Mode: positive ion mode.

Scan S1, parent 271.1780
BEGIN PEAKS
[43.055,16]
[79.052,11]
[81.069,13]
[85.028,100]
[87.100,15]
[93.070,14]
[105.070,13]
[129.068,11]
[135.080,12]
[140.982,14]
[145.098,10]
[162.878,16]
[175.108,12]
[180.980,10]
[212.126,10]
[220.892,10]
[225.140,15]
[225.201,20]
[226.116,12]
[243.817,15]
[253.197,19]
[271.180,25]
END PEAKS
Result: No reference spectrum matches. No confident formula. Fragments with one fitting formula: 105.070 C8H9+, 93.070 C7H9+, 81.069 C6H9+, 43.055 C3H7+.

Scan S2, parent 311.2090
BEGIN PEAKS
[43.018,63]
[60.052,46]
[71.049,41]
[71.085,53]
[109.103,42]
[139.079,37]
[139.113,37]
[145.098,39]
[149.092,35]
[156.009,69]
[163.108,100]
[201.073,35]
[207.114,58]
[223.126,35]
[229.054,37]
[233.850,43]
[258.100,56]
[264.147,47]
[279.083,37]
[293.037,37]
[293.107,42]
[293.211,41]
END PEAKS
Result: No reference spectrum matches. No confident formula. Fragments with one fitting formula: 71.085 C5H11+, 43.018 C2H3O+.

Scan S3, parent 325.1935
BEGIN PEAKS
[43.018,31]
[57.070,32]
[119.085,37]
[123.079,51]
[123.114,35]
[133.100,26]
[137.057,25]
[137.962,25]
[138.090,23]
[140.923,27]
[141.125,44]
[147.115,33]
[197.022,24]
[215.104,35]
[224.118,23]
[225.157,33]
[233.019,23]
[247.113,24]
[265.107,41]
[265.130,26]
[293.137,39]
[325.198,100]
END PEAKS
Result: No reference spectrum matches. No confident formula. Fragments with one fitting formula: 119.085 C9H11+, 57.070 C4H9+, 43.018 C2H3O+.

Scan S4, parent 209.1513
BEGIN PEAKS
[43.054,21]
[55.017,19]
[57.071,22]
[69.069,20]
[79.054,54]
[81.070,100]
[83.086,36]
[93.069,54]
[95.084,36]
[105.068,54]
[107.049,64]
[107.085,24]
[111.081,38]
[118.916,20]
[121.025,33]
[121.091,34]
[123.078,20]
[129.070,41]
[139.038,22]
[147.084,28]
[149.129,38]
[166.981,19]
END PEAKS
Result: Ion formula probably C11H22NaO2+.
Peak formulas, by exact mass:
- 123.078: C6H12NaO+
- 111.081: C7H11O+
- 107.085: C8H11+
- 93.069: C7H9+
- 83.086: C6H11+
- 81.070: C6H9+
- 79.054: C6H7+
- 55.017: C3H3O+
- 43.054: C3H7+
Structure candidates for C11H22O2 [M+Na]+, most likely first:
- Undecanoic acid, CCCCCCCCCCC(=O)O 0.24
- none of these 0.76

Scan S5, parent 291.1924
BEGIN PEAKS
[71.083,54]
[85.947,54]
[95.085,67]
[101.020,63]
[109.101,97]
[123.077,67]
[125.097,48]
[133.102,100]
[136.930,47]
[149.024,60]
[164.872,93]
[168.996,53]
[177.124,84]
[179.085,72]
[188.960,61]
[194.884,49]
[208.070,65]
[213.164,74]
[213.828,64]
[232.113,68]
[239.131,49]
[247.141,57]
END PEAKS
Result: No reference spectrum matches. No confident formula. Fragments with one fitting formula: 109.101 C8H13+.

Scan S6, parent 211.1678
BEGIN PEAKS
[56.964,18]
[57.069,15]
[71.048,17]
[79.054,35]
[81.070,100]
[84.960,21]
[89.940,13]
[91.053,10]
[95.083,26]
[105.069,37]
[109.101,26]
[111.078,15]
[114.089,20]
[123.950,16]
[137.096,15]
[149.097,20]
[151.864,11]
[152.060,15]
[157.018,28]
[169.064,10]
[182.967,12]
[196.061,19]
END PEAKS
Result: Ion formula probably C13H23O2+. The call may need more than this one scan.
Peak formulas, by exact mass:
- 137.096: C9H13O+
- 109.101: C8H13+
- 105.069: C8H9+
- 81.070: C6H9+
- 79.054: C6H7+
- 71.048: C4H7O+
- 57.069: C4H9+

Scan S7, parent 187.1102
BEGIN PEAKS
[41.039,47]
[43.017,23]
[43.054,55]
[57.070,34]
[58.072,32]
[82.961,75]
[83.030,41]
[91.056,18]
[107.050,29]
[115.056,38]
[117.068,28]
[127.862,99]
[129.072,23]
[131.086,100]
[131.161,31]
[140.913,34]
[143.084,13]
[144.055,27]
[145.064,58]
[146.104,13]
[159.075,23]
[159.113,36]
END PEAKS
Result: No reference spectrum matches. No confident formula. Losses from the precursor: C3H6 to 145.064. Fragments with one fitting formula: 131.086 C10H11+, 57.070 C4H9+, 43.054 C3H7+, 43.017 C2H3O+, 41.039 C3H5+.

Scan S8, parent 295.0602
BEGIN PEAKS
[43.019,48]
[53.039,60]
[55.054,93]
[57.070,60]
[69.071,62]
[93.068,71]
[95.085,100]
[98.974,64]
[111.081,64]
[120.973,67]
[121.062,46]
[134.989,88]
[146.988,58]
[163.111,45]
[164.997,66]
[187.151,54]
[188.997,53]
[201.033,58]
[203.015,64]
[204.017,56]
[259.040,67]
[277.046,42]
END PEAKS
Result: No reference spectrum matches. No confident formula. Losses from the precursor: 2 H2O to 259.040. Fragments with one fitting formula: 111.081 C7H11O+, 57.070 C4H9+, 55.054 C4H7+, 53.039 C4H5+, 43.019 C2H3O+.

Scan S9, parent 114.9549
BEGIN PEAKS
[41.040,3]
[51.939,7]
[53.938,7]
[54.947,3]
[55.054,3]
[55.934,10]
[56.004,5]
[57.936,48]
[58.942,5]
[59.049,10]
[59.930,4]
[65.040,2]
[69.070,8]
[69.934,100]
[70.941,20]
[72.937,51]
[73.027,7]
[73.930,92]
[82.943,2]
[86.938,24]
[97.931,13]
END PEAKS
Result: Likely inorganic or metal-containing ion.

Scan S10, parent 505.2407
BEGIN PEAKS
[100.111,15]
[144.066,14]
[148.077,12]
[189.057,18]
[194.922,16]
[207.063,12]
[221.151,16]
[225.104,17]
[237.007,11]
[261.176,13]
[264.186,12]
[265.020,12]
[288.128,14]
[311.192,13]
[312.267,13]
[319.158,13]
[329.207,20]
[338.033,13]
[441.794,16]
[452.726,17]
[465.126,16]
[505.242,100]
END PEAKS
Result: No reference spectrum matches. No confident formula. Losses from the precursor: C6H8O6 to 329.207.

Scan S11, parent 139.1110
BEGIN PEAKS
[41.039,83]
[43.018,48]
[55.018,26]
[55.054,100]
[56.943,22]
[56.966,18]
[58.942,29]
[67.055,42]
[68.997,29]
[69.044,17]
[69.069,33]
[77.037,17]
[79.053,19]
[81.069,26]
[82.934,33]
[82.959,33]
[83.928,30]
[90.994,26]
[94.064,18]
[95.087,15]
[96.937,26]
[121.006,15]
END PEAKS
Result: Ion formula probably C9H15O+.

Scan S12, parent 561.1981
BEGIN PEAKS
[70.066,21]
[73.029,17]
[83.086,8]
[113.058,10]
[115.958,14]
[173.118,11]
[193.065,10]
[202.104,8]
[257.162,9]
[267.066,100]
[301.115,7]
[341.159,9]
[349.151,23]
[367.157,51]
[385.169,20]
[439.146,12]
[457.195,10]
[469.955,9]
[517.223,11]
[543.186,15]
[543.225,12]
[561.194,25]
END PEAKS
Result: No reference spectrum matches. No confident formula. Losses from the precursor: H2O to 543.186. Fragments with one fitting formula: 83.086 C6H11+, 73.029 C3H5O2+, 70.066 C4H8N+. Commonly read as 70.066 (proline immonium), though other structures fit.

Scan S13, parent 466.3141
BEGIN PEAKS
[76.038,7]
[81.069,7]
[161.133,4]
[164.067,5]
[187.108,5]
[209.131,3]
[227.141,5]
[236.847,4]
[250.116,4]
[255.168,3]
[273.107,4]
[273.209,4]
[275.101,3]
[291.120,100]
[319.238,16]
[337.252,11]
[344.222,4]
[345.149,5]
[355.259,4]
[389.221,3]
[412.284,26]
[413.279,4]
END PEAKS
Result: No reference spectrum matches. No confident formula. Losses from the precursor: 3 H2O to 412.284. Fragments with one fitting formula: 81.069 C6H9+, 76.038 C2H6NO2+.

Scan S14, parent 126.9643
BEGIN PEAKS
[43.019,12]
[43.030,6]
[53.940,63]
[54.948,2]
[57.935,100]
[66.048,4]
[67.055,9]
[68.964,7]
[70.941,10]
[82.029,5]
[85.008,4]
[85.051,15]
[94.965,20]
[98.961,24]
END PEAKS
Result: Likely inorganic or metal-containing ion.

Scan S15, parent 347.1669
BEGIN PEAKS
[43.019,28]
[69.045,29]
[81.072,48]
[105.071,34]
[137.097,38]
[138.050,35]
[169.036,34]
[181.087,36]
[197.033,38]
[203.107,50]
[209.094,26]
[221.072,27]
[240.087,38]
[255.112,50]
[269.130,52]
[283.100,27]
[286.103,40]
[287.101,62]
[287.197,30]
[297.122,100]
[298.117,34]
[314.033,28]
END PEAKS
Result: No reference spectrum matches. No confident formula. Fragments with one fitting formula: 137.097 C9H13O+, 105.071 C8H9+, 69.045 C3H5N2+.

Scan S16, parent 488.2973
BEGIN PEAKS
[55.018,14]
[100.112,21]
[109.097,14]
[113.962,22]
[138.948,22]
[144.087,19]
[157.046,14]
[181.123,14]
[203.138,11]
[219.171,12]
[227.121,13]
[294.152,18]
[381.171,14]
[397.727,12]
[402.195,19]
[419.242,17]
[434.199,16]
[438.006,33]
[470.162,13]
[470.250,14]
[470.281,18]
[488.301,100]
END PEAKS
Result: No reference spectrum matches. No confident formula. Fragments with one fitting formula: 100.112 C6H14N+, 55.018 C3H3O+.

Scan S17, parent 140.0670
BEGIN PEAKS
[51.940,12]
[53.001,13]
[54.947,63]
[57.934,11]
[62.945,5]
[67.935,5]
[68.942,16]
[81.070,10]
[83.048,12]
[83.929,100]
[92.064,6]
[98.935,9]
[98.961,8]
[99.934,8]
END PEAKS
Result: Likely inorganic or metal-containing ion.

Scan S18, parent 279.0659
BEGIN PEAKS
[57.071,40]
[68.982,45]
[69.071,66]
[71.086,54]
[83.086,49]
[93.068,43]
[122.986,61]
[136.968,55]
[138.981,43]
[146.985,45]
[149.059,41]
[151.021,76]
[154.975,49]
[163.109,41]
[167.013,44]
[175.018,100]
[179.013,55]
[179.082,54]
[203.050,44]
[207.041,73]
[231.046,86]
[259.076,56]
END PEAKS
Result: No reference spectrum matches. No confident formula. Fragments with one fitting formula: 83.086 C6H11+, 71.086 C5H11+, 69.071 C5H9+, 57.071 C4H9+.

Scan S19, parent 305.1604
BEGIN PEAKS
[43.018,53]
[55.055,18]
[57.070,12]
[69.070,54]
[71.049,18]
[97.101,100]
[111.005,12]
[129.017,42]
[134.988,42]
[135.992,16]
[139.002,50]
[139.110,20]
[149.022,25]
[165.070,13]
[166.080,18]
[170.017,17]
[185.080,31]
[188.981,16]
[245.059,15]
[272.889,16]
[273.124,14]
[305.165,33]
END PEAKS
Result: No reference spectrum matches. Candidate ion formulas, none certain: C15H21N4O3+ 0.14. Fragments with one fitting formula: 97.101 C7H13+, 69.070 C5H9+, 57.070 C4H9+, 55.055 C4H7+, 43.018 C2H3O+.

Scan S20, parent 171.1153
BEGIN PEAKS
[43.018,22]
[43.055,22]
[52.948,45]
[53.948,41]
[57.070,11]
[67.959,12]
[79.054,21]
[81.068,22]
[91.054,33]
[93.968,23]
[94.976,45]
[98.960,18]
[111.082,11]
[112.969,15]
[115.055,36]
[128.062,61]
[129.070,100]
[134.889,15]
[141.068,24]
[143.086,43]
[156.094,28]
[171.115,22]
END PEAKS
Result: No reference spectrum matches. No confident formula. Fragments with one fitting formula: 143.086 C11H11+, 129.070 C10H9+, 115.055 C9H7+, 91.054 C7H7+, 57.070 C4H9+, 43.055 C3H7+. Commonly read as 91.054 (benzyl or tropylium), though other structures fit.

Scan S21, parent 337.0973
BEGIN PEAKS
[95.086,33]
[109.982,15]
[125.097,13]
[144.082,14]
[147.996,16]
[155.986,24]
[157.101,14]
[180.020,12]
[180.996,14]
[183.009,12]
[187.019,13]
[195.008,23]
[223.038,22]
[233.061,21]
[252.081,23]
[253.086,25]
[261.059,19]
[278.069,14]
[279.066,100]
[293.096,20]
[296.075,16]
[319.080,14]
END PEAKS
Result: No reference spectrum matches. Candidate ion formulas, none certain: C14H17N4O4S+ 0.39. Fragments with one fitting formula: 157.101 C12H13+, 125.097 C8H13O+, 95.086 C7H11+.

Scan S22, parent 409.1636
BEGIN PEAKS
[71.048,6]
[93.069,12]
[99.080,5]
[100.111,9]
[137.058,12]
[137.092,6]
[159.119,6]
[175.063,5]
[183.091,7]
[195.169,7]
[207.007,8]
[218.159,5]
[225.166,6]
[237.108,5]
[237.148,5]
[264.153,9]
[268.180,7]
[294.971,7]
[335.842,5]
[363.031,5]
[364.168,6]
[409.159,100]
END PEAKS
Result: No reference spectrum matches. No confident formula. Fragments with one fitting formula: 100.111 C6H14N+, 93.069 C7H9+.

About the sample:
Organism: Homo sapiens
Mass spectrometer: 6545 Q-TOF LC/MS
Study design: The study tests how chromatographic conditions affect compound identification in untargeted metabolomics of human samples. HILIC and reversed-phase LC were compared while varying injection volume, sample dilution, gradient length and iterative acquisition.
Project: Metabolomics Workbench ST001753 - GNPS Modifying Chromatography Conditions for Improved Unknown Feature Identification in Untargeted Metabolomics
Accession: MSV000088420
